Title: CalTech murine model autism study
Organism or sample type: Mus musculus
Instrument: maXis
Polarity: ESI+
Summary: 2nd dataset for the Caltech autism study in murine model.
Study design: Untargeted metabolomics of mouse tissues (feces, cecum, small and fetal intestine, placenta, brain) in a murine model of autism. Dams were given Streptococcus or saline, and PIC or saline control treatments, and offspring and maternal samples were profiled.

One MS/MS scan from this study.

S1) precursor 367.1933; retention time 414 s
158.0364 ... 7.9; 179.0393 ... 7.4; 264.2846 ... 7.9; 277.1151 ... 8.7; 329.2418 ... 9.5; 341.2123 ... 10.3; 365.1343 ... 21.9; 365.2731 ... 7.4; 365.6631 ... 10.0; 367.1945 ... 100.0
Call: No confident match or formula.
